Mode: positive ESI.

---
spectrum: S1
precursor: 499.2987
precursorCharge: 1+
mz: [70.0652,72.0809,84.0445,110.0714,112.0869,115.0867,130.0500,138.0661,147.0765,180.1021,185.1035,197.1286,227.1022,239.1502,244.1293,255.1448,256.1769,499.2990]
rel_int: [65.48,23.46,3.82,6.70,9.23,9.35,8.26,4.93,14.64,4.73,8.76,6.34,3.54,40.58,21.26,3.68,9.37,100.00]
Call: Ion formula probably C21H39N8O6+. Class: Polypeptides. Confidence 0.80. Retention time: 27 s.
Annotated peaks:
499.2990: C21H39N8O6+ precursor
256.1769: C11H22N5O2+
255.1448: C11H19N4O3+
244.1293: C10H18N3O4+
239.1502: C11H19N4O2+
227.1022: C10H15N2O4+
197.1286: C10H17N2O2+
185.1035: C7H13N4O2+
180.1021: C10H14NO2+
147.0765: C5H11N2O3+
138.0661: C6H8N3O+
130.0500: C5H8NO3+
115.0867: C5H11N2O+
112.0869: C5H10N3+
110.0714: C5H8N3+
84.0445: C4H6NO+
72.0809: C4H10N+
70.0652: C4H8N+

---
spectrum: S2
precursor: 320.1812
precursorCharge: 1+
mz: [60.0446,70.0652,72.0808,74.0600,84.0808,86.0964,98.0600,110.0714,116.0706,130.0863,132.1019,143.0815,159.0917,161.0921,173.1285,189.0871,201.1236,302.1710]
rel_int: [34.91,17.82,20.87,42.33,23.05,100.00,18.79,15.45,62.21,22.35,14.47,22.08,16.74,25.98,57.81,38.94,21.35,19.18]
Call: Likely formula C13H25N3O6 ([M+H]+, ion C13H26N3O6+). Confidence 0.99. Retention time: 51 s.
Annotated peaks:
302.1710: C13H24N3O5+ (loss of H2O)
201.1236: C9H17N2O3+ (loss of C4H9NO3)
189.0871: C7H13N2O4+ (loss of C6H13NO2)
173.1285: C8H17N2O2+ (loss of C5H9NO4)
161.0921: C6H13N2O3+ (loss of C7H13NO3)
159.0917: C10H11N2+ (loss of C3H15NO6)
143.0815: C6H11N2O2+ (loss of C7H15NO4)
132.1019: C6H14NO2+ (loss of C7H12N2O4)
130.0863: C6H12NO2+ (loss of C7H14N2O4)
116.0706: C5H10NO2+
110.0714: C5H8N3+
98.0600: C5H8NO+
86.0964: C5H12N+
84.0808: C5H10N+
74.0600: C3H8NO+
72.0808: C4H10N+
70.0652: C4H8N+
60.0446: C2H6NO+
Possible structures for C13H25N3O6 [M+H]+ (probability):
Ser-Thr-Ile, CCC(C)C(NC(=O)C(NC(=O)C(N)CO)C(C)O)C(=O)O 25%
Ser-Thr-Leu, CC(C)CC(NC(=O)C(NC(=O)C(N)CO)C(C)O)C(=O)O 7%
something else 68%

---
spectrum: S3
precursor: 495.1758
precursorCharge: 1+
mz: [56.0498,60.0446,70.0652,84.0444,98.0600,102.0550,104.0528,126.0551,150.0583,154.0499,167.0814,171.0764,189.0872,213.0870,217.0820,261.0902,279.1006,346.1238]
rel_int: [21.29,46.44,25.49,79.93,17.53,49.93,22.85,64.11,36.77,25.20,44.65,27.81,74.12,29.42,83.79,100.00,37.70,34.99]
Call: Ion formula probably C18H31N4O10S+. Confidence 0.56. Retention time: 60 s.
Annotated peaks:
346.1238: C13H20N3O8+ (loss of C5H11NO2S)
279.1006: C10H19N2O5S+
217.0820: C8H13N2O5+
213.0870: C9H13N2O4+
189.0872: C7H13N2O4+
171.0764: C7H11N2O3+
167.0814: C8H11N2O2+
154.0499: C7H8NO3+
150.0583: C5H12NO2S+
126.0551: C6H8NO2+
104.0528: C4H10NS+
102.0550: C4H8NO2+
98.0600: C5H8NO+
84.0444: C4H6NO+
70.0652: C4H8N+
60.0446: C2H6NO+
56.0498: C3H6N+

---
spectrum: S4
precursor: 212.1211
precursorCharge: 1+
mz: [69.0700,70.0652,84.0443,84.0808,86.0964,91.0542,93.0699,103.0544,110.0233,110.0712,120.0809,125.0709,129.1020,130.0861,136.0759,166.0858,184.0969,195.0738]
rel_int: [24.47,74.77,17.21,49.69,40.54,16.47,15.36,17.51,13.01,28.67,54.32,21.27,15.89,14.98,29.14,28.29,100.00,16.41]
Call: Low-mass fragments fit 120.0809 C8H10N+, 110.0712 C5H8N3+, 93.0699 C7H9+, 91.0542 C7H7+, 86.0964 C5H12N+, 84.0808 C5H10N+, 70.0652 C4H8N+, 69.0700 C5H9+. Often a marker: 120.0809 (phenylalanine immonium), 110.0712 (histidine immonium), 91.0542 (benzyl or tropylium); isomers are possible. No formula scored well. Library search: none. Retention time: 77 s.

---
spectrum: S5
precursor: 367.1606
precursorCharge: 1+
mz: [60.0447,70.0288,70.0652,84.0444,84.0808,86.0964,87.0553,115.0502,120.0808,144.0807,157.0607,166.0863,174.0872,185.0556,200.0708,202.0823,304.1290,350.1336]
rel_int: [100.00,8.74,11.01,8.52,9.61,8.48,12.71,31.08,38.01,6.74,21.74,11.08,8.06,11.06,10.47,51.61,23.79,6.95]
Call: [M+H]+ of C16H22N4O6; a weak lead is Ser-Asn-Phe, NC(=O)CC(NC(=O)C(N)CO)C(=O)NC(Cc1ccccc1)C(=O)O or something close to it. Confidence 0.54. Retention time: 78 s.
Annotated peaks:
350.1336: C16H20N3O6+ (loss of NH3)
304.1290: C15H18N3O4+ (loss of CH5NO2)
202.0823: C7H12N3O4+ (loss of C9H11NO2)
200.0708: C12H10NO2+ (loss of C4H13N3O4)
185.0556: C7H9N2O4+ (loss of C9H14N2O2)
174.0872: C6H12N3O3+ (loss of C10H11NO3)
166.0863: C9H12NO2+
157.0607: C6H9N2O3+
144.0807: C10H10N+
120.0808: C8H10N+
115.0502: C4H7N2O2+
87.0553: C3H7N2O+
86.0964: C5H12N+
84.0808: C5H10N+
84.0444: C4H6NO+
70.0652: C4H8N+
70.0288: C3H4NO+
60.0447: C2H6NO+
Possible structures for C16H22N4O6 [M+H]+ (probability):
Ser-Asn-Phe, NC(=O)CC(NC(=O)C(N)CO)C(=O)NC(Cc1ccccc1)C(=O)O 54%
Asn-Ser-Phe, NC(=O)CC(N)C(=O)NC(CO)C(=O)NC(Cc1ccccc1)C(=O)O 4%
something else 42%

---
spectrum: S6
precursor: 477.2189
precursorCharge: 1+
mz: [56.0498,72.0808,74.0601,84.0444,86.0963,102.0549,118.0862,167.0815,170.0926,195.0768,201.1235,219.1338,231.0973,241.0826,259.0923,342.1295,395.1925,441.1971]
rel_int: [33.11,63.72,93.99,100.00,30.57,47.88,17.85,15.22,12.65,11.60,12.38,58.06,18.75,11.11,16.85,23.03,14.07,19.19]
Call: Ion formula probably C19H33N4O10+. Confidence 0.81. Retention time: 80 s.
Annotated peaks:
441.1971: C19H29N4O8+ (loss of 2 H2O)
342.1295: C14H20N3O7+ (loss of C5H13NO3)
259.0923: C10H15N2O6+
241.0826: C10H13N2O5+
231.0973: C9H15N2O5+
219.1338: C9H19N2O4+
201.1235: C9H17N2O3+
195.0768: C9H11N2O3+
170.0926: C7H12N3O2+
167.0815: C8H11N2O2+
118.0862: C5H12NO2+
102.0549: C4H8NO2+
86.0963: C5H12N+
84.0444: C4H6NO+
74.0601: C3H8NO+
72.0808: C4H10N+
56.0498: C3H6N+

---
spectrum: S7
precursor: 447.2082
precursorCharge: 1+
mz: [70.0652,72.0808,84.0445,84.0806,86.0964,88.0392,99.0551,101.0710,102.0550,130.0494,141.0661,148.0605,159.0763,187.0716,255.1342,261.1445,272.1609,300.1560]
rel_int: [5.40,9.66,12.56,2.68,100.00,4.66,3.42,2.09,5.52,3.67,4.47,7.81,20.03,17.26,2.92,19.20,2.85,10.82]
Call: Likely formula C18H30N4O9 ([M+H]+, ion C18H31N4O9+). Class: Polypeptides. Confidence 0.88. Retention time: 100 s.
Annotated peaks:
300.1560: C13H22N3O5+ (loss of C5H9NO4)
261.1445: C11H21N2O5+ (loss of C7H10N2O4)
187.0716: C7H11N2O4+
159.0763: C6H11N2O3+
148.0605: C5H10NO4+
141.0661: C6H9N2O2+
102.0550: C4H8NO2+
88.0392: C3H6NO2+
86.0964: C5H12N+
84.0445: C4H6NO+
72.0808: C4H10N+
70.0652: C4H8N+

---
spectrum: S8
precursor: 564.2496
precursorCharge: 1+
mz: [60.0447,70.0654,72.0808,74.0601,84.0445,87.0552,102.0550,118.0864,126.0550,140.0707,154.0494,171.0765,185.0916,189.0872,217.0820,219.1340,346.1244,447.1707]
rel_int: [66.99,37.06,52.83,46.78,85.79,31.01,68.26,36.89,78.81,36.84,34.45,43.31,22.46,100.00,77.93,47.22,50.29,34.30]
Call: Low-mass fragments fit 171.0765 C7H11N2O3+, 154.0494 C7H8NO3+, 140.0707 C7H10NO2+, 126.0550 C6H8NO2+, 118.0864 C5H12NO2+, 102.0550 C4H8NO2+, 87.0552 C3H7N2O+, 84.0445 C4H6NO+, 74.0601 C3H8NO+, 72.0808 C4H10N+, 70.0654 C4H8N+, 60.0447 C2H6NO+. Often a marker: 84.0445 (glutamate or glutamine fragment), 70.0654 (proline immonium); isomers are possible. No formula scored well. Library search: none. Retention time: 110 s.

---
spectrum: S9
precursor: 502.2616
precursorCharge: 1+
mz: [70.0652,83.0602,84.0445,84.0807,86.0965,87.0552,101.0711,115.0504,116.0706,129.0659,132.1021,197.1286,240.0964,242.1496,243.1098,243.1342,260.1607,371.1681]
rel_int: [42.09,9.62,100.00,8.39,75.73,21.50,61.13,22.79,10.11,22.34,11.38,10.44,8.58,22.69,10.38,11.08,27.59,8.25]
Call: Ion formula probably C20H36N7O8+. Confidence 0.52. Retention time: 114 s.
Annotated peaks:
371.1681: C14H23N6O6+ (loss of C6H13NO2)
260.1607: C11H22N3O4+
243.1342: C11H19N2O4+
243.1098: C11H17NO5+•
242.1496: C11H20N3O3+
197.1286: C10H17N2O2+
132.1021: C6H14NO2+
129.0659: C5H9N2O2+
116.0706: C5H10NO2+
115.0504: C4H7N2O2+
101.0711: C4H9N2O+
87.0552: C3H7N2O+
86.0965: C5H12N+
84.0807: C5H10N+
84.0445: C4H6NO+
83.0602: C4H7N2+
70.0652: C4H8N+

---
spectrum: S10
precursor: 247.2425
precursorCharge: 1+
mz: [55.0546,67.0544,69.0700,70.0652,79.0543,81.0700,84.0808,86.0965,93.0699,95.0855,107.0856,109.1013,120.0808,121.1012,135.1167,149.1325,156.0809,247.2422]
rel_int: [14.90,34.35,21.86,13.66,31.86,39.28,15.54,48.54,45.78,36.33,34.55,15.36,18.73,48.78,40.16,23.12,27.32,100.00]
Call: Low-mass fragments fit 149.1325 C11H17+, 135.1167 C10H15+, 121.1012 C9H13+, 109.1013 C8H13+, 107.0856 C8H11+, 95.0855 C7H11+, 93.0699 C7H9+, 81.0700 C6H9+, 79.0543 C6H7+, 69.0700 C5H9+, 67.0544 C5H7+, 55.0546 C4H7+. No formula scored well. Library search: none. Retention time: 118 s.

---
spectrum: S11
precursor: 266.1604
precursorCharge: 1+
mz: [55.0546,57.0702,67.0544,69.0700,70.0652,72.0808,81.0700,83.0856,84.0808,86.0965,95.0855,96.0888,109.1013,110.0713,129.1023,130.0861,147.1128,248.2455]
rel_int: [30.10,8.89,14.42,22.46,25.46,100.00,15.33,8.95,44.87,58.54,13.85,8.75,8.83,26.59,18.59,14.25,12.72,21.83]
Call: Precursor loses C6H12O6 to 86.0965. Low-mass fragments fit 147.1128 C6H15N2O2+, 130.0861 C6H12NO2+, 129.1023 C6H13N2O+, 110.0713 C5H8N3+, 86.0965 C5H12N+, 84.0808 C5H10N+, 83.0856 C6H11+, 72.0808 C4H10N+, 70.0652 C4H8N+, 69.0700 C5H9+, 57.0702 C4H9+, 55.0546 C4H7+. Often a marker: 110.0713 (histidine immonium), 86.0965 (leucine or isoleucine immonium), 84.0808 (lysine or pipecolate immonium); isomers are possible. Candidate ion formulas, none certain: C12H20N5O2+ (score 0.17, explains 92%). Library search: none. Retention time: 123 s.

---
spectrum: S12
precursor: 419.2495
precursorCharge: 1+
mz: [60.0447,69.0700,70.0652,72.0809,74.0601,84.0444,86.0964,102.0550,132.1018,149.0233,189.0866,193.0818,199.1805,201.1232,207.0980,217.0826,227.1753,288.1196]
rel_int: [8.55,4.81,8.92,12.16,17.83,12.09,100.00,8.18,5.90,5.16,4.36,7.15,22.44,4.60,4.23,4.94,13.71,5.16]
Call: Likely formula C18H34N4O7 ([M+H]+, ion C18H35N4O7+). A better scan would help confirm this. Confidence 0.72. Retention time: 131 s.
Annotated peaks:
288.1196: C11H18N3O6+ (loss of C7H17NO)
227.1753: C12H23N2O2+ (loss of C6H12N2O5)
217.0826: C8H13N2O5+
207.0980: C7H15N2O5+
201.1232: C9H17N2O3+
199.1805: C11H23N2O+
193.0818: C6H13N2O5+
189.0866: C7H13N2O4+
149.0233: C8H5O3+
132.1018: C6H14NO2+
102.0550: C4H8NO2+
86.0964: C5H12N+
84.0444: C4H6NO+
74.0601: C3H8NO+
72.0809: C4H10N+
70.0652: C4H8N+
69.0700: C5H9+
60.0447: C2H6NO+
Possible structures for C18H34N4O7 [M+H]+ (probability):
CC(C)CC(NC(=O)C(NC(=O)C(NC(=O)C(N)CO)C(C)O)C(C)C)C(=O)O 16%
something else 84%

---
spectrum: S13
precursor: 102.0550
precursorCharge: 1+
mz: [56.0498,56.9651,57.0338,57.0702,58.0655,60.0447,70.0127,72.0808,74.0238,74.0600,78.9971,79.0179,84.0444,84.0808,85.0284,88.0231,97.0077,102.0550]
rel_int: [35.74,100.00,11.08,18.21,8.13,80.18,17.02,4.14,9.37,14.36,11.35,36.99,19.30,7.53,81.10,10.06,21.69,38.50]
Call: The ion is C4H8NO2+. May be an in-source fragment. Confidence 0.99. Retention time: 137 s.
Annotated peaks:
102.0550: C4H8NO2+ precursor
85.0284: C4H5O2+ (loss of NH3)
84.0444: C4H6NO+ (loss of H2O)
74.0600: C3H8NO+ (loss of CO)
74.0238: C2H4NO2+ (loss of C2H4)
60.0447: C2H6NO+ (loss of C2H2O)
58.0655: C3H8N+ (loss of CO2)
57.0338: C3H5O+ (loss of CH3NO)
56.0498: C3H6N+ (loss of CH2O2)

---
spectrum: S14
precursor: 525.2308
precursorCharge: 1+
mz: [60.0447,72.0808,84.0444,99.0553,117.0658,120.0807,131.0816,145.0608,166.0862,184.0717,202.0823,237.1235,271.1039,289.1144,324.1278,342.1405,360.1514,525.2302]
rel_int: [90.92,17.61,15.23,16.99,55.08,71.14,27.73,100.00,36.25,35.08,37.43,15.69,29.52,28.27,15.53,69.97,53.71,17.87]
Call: Low-mass fragments fit 145.0608 C5H9N2O3+, 131.0816 C5H11N2O2+, 120.0807 C8H10N+, 117.0658 C4H9N2O2+, 99.0553 C4H7N2O+, 84.0444 C4H6NO+, 72.0808 C4H10N+, 60.0447 C2H6NO+. Often a marker: 120.0807 (phenylalanine immonium), 84.0444 (glutamate or glutamine fragment); isomers are possible. Candidate ion formulas, none certain: C22H33N6O9+ (score 0.17, explains 100%). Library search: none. Retention time: 139 s.

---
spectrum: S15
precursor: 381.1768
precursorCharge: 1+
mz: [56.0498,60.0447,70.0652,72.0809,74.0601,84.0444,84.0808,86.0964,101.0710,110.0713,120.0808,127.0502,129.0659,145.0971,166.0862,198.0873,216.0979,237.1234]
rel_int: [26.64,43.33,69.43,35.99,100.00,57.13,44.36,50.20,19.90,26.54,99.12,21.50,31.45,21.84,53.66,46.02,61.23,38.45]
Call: [M+H]+ of C17H24N4O6; probably Ser-Gln-Phe, NC(=O)CCC(NC(=O)C(N)CO)C(=O)NC(Cc1ccccc1)C(=O)O or a near isomer. Class: Polypeptides. Confidence 0.75. Retention time: 140 s.
Annotated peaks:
237.1234: C12H17N2O3+ (loss of C5H8N2O3)
216.0979: C8H14N3O4+ (loss of C9H11NO2)
198.0873: C8H12N3O3+ (loss of C9H13NO3)
166.0862: C9H12NO2+
145.0971: C6H13N2O2+
129.0659: C5H9N2O2+
127.0502: C5H7N2O2+
120.0808: C8H10N+
110.0713: C5H8N3+
101.0710: C4H9N2O+
86.0964: C5H12N+
84.0808: C5H10N+
84.0444: C4H6NO+
74.0601: C3H8NO+
72.0809: C4H10N+
70.0652: C4H8N+
60.0447: C2H6NO+
56.0498: C3H6N+
Possible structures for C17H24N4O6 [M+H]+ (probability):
Ser-Gln-Phe, NC(=O)CCC(NC(=O)C(N)CO)C(=O)NC(Cc1ccccc1)C(=O)O 75%
something else 25%

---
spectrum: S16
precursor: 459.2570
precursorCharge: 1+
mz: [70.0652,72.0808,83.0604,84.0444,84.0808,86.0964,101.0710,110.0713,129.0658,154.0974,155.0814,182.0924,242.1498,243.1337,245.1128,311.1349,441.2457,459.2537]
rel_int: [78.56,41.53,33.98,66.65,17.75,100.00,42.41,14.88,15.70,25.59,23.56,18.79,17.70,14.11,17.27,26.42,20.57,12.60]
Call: Likely formula C19H34N6O7 ([M+H]+, ion C19H35N6O7+). Confidence 0.86. Retention time: 142 s.
Annotated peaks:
459.2537: C19H35N6O7+ precursor
441.2457: C19H33N6O6+ (loss of H2O)
311.1349: C13H19N4O5+ (loss of C6H16N2O2)
245.1128: C10H17N2O5+
243.1337: C11H19N2O4+
242.1498: C11H20N3O3+
182.0924: C8H12N3O2+
155.0814: C7H11N2O2+
154.0974: C7H12N3O+
129.0658: C5H9N2O2+
110.0713: C5H8N3+
101.0710: C4H9N2O+
86.0964: C5H12N+
84.0808: C5H10N+
84.0444: C4H6NO+
83.0604: C4H7N2+
72.0808: C4H10N+
70.0652: C4H8N+

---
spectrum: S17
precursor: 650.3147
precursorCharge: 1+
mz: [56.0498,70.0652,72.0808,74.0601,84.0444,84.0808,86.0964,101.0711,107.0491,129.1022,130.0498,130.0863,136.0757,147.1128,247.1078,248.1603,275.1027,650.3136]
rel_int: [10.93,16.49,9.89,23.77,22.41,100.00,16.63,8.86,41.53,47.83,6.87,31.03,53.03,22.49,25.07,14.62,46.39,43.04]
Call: Low-mass fragments fit 147.1128 C6H15N2O2+, 136.0757 C8H10NO+, 130.0863 C6H12NO2+, 130.0498 C5H8NO3+, 129.1022 C6H13N2O+, 107.0491 C7H7O+, 101.0711 C4H9N2O+, 86.0964 C5H12N+, 84.0808 C5H10N+, 84.0444 C4H6NO+, 74.0601 C3H8NO+, 72.0808 C4H10N+, 70.0652 C4H8N+, 56.0498 C3H6N+. Often a marker: 136.0757 (tyrosine immonium), 86.0964 (leucine or isoleucine immonium), 84.0808 (lysine or pipecolate immonium); isomers are possible. Candidate ion formulas, none certain: C28H48N3O14+ (score 0.13, explains 100%). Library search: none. Retention time: 143 s.

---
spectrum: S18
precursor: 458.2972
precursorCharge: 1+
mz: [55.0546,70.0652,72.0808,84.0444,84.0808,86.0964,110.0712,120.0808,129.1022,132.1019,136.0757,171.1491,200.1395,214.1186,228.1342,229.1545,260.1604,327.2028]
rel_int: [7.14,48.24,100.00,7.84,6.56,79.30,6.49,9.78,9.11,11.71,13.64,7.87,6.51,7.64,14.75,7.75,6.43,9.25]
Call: Likely formula C21H39N5O6 ([M+H]+, ion C21H40N5O6+). Confidence 0.84. Retention time: 152 s.
Annotated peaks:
327.2028: C15H27N4O4+ (loss of C6H13NO2)
260.1604: C11H22N3O4+ (loss of C10H18N2O2)
229.1545: C11H21N2O3+
228.1342: C10H18N3O3+
214.1186: C9H16N3O3+
200.1395: C9H18N3O2+
171.1491: C9H19N2O+
136.0757: C8H10NO+
132.1019: C6H14NO2+
129.1022: C6H13N2O+
120.0808: C8H10N+
110.0712: C5H8N3+
86.0964: C5H12N+
84.0808: C5H10N+
84.0444: C4H6NO+
72.0808: C4H10N+
70.0652: C4H8N+
55.0546: C4H7+

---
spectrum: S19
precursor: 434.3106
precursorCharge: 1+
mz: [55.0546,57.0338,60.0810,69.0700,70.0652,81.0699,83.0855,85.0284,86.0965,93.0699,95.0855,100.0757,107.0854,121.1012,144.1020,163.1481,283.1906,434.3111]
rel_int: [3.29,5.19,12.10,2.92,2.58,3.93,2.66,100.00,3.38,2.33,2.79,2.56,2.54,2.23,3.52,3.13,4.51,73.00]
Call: Candidate ion formulas, none certain: C22H44NO7+ (score 0.79, explains 95%). If C22H44NO7+: assigned ions: 85.0284 C4H5O2+, 57.0338 C3H5O+. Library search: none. Retention time: 158 s.

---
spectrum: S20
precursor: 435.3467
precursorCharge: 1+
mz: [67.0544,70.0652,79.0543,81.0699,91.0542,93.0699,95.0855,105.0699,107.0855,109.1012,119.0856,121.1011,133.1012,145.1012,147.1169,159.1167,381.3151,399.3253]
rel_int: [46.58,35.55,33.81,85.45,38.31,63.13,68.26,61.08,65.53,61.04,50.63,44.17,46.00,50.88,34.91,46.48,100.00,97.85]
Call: Precursor loses 2 H2O to 399.3253, 3 H2O to 381.3151. Low-mass fragments fit 159.1167 C12H15+, 147.1169 C11H15+, 145.1012 C11H13+, 133.1012 C10H13+, 121.1011 C9H13+, 119.0856 C9H11+, 109.1012 C8H13+, 107.0855 C8H11+, 105.0699 C8H9+, 95.0855 C7H11+, 93.0699 C7H9+, 91.0542 C7H7+, 81.0699 C6H9+, 79.0543 C6H7+, 70.0652 C4H8N+, 67.0544 C5H7+. Often a marker: 91.0542 (benzyl or tropylium), 70.0652 (proline immonium); isomers are possible. No formula scored well. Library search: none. Retention time: 169 s.

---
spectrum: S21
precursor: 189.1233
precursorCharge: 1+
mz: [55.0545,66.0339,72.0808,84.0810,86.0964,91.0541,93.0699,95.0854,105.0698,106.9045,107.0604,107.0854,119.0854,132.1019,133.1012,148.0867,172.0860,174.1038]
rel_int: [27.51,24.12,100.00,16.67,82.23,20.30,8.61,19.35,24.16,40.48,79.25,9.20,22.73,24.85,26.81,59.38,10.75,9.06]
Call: Candidate ion formulas, none certain: C8H17N2O3+ (score 0.75, explains 71%). The first would be C8H16N2O3 as [M+H]+. If C8H17N2O3+: fragments: 132.1019 C6H14NO2+, 107.0604 C6H7N2+, 95.0854 C7H11+, 93.0699 C7H9+, 91.0541 C7H7+, 86.0964 C5H12N+, 84.0810 C5H10N+, 72.0808 C4H10N+, 66.0339 C4H4N+, 55.0545 C4H7+. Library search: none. Retention time: 232 s.

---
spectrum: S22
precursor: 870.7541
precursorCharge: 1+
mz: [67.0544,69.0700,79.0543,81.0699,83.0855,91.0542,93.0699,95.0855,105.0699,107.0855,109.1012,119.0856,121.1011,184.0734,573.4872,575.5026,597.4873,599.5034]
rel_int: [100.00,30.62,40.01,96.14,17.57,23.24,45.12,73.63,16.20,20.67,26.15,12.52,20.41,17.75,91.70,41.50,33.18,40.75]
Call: Ion formula probably C53H101NNaO6+. Another ion of the same compound would help confirm this. Confidence 0.86. Retention time: 293 s.
Annotated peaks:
597.4873: C37H66NaO4+
121.1011: C9H13+
119.0856: C9H11+
109.1012: C8H13+
107.0855: C8H11+
105.0699: C8H9+
95.0855: C7H11+
93.0699: C7H9+
91.0542: C7H7+
83.0855: C6H11+
81.0699: C6H9+
79.0543: C6H7+
69.0700: C5H9+
67.0544: C5H7+

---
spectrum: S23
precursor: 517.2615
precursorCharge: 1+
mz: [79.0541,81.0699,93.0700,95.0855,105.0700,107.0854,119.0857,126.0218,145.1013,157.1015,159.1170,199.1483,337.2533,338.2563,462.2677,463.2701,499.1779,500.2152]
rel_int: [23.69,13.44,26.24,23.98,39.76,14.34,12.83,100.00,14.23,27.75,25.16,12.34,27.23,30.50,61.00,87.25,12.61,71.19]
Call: Ion formula probably C21H37N6O9+. This spectrum alone may not be enough to confirm it. Confidence 0.65. Retention time: 363 s.
Annotated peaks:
338.2563: C19H34N2O3+•
199.1483: C15H19+
159.1170: C12H15+
157.1015: C12H13+
145.1013: C11H13+
119.0857: C9H11+
107.0854: C8H11+
105.0700: C8H9+
95.0855: C7H11+
93.0700: C7H9+
81.0699: C6H9+
79.0541: C6H7+

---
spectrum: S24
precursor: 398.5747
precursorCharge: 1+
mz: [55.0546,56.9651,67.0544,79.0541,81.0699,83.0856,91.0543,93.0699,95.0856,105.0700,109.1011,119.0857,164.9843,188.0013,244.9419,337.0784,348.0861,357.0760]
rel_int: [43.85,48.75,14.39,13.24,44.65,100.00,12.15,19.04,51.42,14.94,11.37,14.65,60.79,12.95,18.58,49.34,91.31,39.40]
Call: Low-mass fragments fit 119.0857 C9H11+, 109.1011 C8H13+, 105.0700 C8H9+, 95.0856 C7H11+, 93.0699 C7H9+, 91.0543 C7H7+, 83.0856 C6H11+, 81.0699 C6H9+, 79.0541 C6H7+, 67.0544 C5H7+, 55.0546 C4H7+. No formula scored well. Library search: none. Retention time: 366 s.

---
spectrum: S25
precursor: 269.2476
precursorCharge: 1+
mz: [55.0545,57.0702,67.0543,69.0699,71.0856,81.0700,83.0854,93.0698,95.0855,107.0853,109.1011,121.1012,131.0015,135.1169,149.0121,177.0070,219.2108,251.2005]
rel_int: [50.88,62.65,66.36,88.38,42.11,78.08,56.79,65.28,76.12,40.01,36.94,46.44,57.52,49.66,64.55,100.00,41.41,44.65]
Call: Ion formula probably C17H33O2+. Confidence 0.69. Retention time: 409 s.
Annotated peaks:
219.2108: C16H27+ (loss of CH6O2)
135.1169: C10H15+ (loss of C7H18O2)
121.1012: C9H13+ (loss of C8H20O2)
109.1011: C8H13+ (loss of C9H20O2)
107.0853: C8H11+ (loss of C9H22O2)
95.0855: C7H11+ (loss of C10H22O2)
93.0698: C7H9+ (loss of C10H24O2)
83.0854: C6H11+ (loss of C11H22O2)
81.0700: C6H9+ (loss of C11H24O2)
71.0856: C5H11+ (loss of C12H22O2)
69.0699: C5H9+
67.0543: C5H7+
57.0702: C4H9+
55.0545: C4H7+

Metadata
Source: Mus musculus
Mass spectrometer: Q Exactive
Treatment: uninfected control
Material: colon contents
Method: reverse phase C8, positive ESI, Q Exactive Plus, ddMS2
Time: 89 days post infection
Title: Mice GIMap Large-Intestine Positive
